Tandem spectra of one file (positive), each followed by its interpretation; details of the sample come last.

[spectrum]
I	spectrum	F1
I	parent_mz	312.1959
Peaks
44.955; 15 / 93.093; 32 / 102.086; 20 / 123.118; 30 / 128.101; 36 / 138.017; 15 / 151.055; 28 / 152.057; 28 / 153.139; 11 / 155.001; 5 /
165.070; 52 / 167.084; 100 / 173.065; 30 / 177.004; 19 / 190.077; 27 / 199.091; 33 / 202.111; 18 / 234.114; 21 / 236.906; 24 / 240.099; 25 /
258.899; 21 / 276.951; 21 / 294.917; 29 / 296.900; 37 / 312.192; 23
Ion C20H26NO2+, likely [M+H]+ of C20H25NO2; structure open. Much of the strong signal is not assigned to this ion. RT = 3.0 min

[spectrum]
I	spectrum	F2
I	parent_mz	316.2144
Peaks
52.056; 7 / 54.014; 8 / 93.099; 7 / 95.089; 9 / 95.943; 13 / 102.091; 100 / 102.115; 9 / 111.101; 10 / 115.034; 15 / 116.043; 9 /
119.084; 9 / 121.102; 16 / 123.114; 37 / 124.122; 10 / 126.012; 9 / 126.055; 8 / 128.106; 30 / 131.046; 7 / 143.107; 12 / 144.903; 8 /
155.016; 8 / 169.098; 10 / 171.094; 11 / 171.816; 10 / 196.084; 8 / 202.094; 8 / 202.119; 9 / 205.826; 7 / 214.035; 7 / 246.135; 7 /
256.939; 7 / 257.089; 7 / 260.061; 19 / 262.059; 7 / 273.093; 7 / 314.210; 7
Best ion formula, uncertain: C16H30NO5+. This scan alone may not settle the call. RT = 3.0 min.
Assigned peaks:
  102.091: C5H12NO+
  119.084: C9H11+
  121.102: C9H13+
  126.055: C6H8NO2+
  128.106: C7H14NO+
  143.107: C8H15O2+
  246.135: C11H20NO5+ (C5H10 lost)
Ranked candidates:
  COC(=O)CCC(=O)OCCN1C(C)(C)CC(O)CC1(C)C as [M+H]+ 10%
  CCC=CC[N+](C)(CCOC)CCOC(=O)CCC(=O)OC as [M]+ 5%
  COC(=O)CCC(=O)OCCN1C(C)(C)CCC(O)C1(C)C as [M+H]+ 3%
  something else 82%

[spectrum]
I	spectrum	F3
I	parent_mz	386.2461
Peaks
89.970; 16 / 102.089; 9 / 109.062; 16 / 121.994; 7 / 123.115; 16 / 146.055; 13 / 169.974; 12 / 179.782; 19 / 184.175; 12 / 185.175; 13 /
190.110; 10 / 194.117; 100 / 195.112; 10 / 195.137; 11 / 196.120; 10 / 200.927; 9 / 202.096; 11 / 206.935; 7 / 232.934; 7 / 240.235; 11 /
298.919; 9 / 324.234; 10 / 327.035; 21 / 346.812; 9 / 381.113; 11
Likely COc1ccccc1N1CCN(CCN2C(=O)CC3(CCCC3)CC2=O)CC1 (C22H31N3O3, [M+H]+). Likely class: Diazinanes. RT = 2.9 min.
Assigned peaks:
  109.062: C2H9N2O3+
  123.115: C9H15+
  146.055: C4H8N3O3+
  194.117: C11H16NO2+ (piece *CCN1C(=O)CC2(CCCC2)CC1=O)
  195.112: C10H15N2O2+
  195.137: C12H19O2+
  202.096: C11H12N3O+
Ranked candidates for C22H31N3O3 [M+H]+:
  COc1ccccc1N1CCN(CCN2C(=O)CC3(CCCC3)CC2=O)CC1 83%
  something else 17%

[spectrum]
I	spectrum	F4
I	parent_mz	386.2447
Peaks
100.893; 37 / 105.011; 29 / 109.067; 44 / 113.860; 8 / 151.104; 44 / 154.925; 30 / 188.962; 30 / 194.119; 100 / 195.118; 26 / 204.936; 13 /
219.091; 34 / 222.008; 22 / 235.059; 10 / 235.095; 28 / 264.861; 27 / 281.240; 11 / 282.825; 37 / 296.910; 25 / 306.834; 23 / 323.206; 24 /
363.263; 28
Likely COc1ccccc1N1CCN(CCN2C(=O)CC3(CCCC3)CC2=O)CC1 (C22H31N3O3, [M+H]+). Much of the strong signal is not assigned to this ion. RT = 2.9 min

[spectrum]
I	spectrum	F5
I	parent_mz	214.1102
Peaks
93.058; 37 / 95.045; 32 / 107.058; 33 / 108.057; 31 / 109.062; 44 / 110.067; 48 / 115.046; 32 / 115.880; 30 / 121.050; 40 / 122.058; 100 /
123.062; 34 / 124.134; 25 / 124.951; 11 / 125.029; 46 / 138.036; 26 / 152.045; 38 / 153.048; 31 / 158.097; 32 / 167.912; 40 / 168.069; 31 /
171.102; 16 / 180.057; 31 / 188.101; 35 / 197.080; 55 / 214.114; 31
Best structure, with high confidence: phenazopyridine, N=c1ccc(N=Nc2ccccc2)c(N)[nH]1 (C11H11N5, [M+H]+). Much of the strong signal is not assigned to this ion. RT = 3.3 min

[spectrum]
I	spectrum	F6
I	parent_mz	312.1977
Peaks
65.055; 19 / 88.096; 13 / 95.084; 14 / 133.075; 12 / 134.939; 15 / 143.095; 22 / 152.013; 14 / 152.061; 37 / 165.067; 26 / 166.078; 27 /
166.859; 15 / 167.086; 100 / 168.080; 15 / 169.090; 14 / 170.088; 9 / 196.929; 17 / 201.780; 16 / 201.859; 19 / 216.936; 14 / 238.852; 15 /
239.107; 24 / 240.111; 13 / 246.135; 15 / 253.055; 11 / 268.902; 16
[M+H]+ of C20H25NO2; best candidate, uncertain: Adiphenine, CCN(CC)CCOC(=O)C(c1ccccc1)c1ccccc1. RT = 3.1 min.
Assigned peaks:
  95.084: C7H11+
  165.067: C13H9+
  167.086: C13H11+
  168.080: C12H10N+
  239.107: C16H15O2+ (C4H11N lost)
Ranked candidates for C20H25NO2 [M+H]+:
  Adiphenine, CCN(CC)CCOC(=O)C(c1ccccc1)c1ccccc1 57%
  something else 43%

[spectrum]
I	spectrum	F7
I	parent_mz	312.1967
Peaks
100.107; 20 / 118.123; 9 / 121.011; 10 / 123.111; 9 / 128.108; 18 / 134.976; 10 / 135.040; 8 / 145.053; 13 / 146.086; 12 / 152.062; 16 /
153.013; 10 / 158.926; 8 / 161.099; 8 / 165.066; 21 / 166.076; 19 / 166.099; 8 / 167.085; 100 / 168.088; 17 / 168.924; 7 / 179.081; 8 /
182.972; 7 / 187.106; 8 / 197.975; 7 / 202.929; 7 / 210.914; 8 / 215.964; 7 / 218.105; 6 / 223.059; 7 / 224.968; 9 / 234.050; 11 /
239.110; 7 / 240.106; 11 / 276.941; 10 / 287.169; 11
[M+H]+ of C20H25NO2; best candidate, uncertain: Adiphenine, CCN(CC)CCOC(=O)C(c1ccccc1)c1ccccc1. RT = 3.3 min.
Assigned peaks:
  118.123: C6H16NO+
  128.108: C7H14NO+
  167.085: C13H11+
Ranked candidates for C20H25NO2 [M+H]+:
  Adiphenine, CCN(CC)CCOC(=O)C(c1ccccc1)c1ccccc1 57%
  something else 43%

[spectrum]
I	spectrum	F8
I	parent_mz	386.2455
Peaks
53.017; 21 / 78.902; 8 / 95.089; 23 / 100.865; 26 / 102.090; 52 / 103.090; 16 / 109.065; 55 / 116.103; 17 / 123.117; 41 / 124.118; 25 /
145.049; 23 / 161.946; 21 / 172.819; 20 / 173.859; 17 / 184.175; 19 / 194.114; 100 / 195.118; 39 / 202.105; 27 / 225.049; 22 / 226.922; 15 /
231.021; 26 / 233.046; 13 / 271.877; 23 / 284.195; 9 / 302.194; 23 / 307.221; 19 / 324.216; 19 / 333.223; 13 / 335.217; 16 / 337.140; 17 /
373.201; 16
Best ion formula, uncertain: C22H32N3O3+. Much of the strong signal is not assigned to this ion. RT = 3.0 min

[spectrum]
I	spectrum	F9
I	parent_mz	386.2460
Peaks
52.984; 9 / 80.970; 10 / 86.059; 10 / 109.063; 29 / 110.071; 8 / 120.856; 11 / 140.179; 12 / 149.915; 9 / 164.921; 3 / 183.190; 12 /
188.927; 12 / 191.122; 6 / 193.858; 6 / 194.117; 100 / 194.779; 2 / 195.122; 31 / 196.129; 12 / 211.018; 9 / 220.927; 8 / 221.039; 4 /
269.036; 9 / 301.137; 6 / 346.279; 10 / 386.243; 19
Likely COc1ccccc1N1CCN(CCN2C(=O)CC3(CCCC3)CC2=O)CC1 (C22H31N3O3, [M+H]+). RT = 3.1 min.
Assigned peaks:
  86.059: C4H8NO+
  110.071: C5H8N3+
  194.117: C11H16NO2+ (piece *CCN1C(=O)CC2(CCCC2)CC1=O)
  386.243: C22H32N3O3+ (precursor)
Ranked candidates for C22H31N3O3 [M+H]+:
  COc1ccccc1N1CCN(CCN2C(=O)CC3(CCCC3)CC2=O)CC1 83%
  something else 17%

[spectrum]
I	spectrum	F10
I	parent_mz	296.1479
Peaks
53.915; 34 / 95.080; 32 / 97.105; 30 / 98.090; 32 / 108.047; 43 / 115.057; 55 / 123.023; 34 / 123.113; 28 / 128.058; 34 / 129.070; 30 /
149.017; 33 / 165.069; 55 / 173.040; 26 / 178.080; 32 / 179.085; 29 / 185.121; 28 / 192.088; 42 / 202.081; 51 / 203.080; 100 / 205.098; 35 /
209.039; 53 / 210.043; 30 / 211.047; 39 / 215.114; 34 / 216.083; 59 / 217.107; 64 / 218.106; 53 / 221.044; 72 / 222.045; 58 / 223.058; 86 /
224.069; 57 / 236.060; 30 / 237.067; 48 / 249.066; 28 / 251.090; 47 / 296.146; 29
Best ion formula, uncertain: C19H22NS+. Much of the strong signal is not assigned to this ion. RT = 3.3 min

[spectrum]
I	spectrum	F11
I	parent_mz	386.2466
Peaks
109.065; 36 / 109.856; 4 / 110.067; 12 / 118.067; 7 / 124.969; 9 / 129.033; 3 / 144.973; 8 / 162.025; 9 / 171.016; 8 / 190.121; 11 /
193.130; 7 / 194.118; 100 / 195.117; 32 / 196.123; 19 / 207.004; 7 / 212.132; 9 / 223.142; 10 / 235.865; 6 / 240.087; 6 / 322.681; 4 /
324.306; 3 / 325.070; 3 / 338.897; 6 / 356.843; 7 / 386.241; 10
Likely COc1ccccc1N1CCN(CCN2C(=O)CC3(CCCC3)CC2=O)CC1 (C22H31N3O3, [M+H]+). RT = 3.1 min.
Assigned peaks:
  109.065: C7H9O+ (piece *c1ccccc1OC)
  190.121: C12H16NO+
  194.118: C11H16NO2+ (piece *CCN1C(=O)CC2(CCCC2)CC1=O)
  195.117: C15H15+
  223.142: C12H19N2O2+
  386.241: C22H32N3O3+ (precursor)
Ranked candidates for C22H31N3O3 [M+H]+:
  COc1ccccc1N1CCN(CCN2C(=O)CC3(CCCC3)CC2=O)CC1 83%
  something else 17%

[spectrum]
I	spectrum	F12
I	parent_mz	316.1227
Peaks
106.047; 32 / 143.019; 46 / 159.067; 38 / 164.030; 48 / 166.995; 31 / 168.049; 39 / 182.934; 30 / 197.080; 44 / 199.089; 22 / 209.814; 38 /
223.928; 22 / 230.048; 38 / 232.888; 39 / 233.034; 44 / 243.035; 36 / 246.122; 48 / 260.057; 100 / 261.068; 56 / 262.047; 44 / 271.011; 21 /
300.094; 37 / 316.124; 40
[M+H]+ of C17H18ClN3O; best candidate, uncertain: Bumetrizole, Cc1cc(-n2nc3ccc(Cl)cc3n2)c(O)c(C(C)(C)C)c1. Much of the strong signal is not assigned to this ion. RT = 1.3 min

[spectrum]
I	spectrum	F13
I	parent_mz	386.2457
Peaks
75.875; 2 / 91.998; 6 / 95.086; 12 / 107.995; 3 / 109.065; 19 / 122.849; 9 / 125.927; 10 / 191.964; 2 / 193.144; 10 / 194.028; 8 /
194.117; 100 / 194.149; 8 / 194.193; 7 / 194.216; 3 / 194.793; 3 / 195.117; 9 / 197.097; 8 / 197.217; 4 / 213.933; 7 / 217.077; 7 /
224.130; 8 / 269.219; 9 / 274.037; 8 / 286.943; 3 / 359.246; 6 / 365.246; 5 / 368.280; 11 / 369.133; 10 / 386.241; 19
Likely COc1ccccc1N1CCN(CCN2C(=O)CC3(CCCC3)CC2=O)CC1 (C22H31N3O3, [M+H]+). Likely class: Diazinanes. RT = 3.1 min.
Assigned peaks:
  95.086: C7H11+
  109.065: C7H9O+ (piece *c1ccccc1OC)
  194.117: C11H16NO2+ (piece *CCN1C(=O)CC2(CCCC2)CC1=O)
  194.149: C7H20N3O3+
  195.117: C15H15+
  197.097: C14H13O+
  386.241: C22H32N3O3+ (precursor)
Ranked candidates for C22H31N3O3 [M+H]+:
  COc1ccccc1N1CCN(CCN2C(=O)CC3(CCCC3)CC2=O)CC1 83%
  something else 17%

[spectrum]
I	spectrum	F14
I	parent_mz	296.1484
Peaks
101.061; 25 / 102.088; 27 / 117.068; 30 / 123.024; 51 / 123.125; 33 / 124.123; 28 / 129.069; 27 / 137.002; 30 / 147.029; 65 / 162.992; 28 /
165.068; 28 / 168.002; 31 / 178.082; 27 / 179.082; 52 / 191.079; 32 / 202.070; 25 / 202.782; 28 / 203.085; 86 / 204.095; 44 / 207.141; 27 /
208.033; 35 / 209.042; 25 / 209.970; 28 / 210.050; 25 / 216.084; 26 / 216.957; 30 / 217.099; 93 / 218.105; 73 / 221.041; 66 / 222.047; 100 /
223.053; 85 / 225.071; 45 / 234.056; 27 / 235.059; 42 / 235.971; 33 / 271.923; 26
[M+H]+ of C19H21NS; best candidate, uncertain: Dosulepin, CN(C)CCC=C1c2ccccc2CSc2ccccc21. Much of the strong signal is not assigned to this ion. RT = 3.3 min

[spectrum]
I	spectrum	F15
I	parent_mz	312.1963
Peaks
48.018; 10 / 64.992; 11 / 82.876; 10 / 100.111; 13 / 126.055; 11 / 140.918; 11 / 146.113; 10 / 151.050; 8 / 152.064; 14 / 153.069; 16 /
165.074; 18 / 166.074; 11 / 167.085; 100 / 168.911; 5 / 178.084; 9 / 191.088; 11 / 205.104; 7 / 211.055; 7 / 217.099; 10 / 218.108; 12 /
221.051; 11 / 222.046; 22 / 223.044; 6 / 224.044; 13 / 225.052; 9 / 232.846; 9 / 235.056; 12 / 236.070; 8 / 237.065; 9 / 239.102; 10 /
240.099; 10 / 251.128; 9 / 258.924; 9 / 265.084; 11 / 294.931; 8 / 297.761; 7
[M+H]+ of C20H25NO2; best candidate, uncertain: Adiphenine, CCN(CC)CCOC(=O)C(c1ccccc1)c1ccccc1. Much of the strong signal is not assigned to this ion. RT = 3.2 min

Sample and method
MS platform: maXis
Preparation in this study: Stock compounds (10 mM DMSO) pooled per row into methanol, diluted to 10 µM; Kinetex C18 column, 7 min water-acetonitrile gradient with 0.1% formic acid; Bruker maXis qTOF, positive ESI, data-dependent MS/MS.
Run type: standard
Extract: methanol
Dose: 10 µM
Project: NIH Pharmacologically Active Library
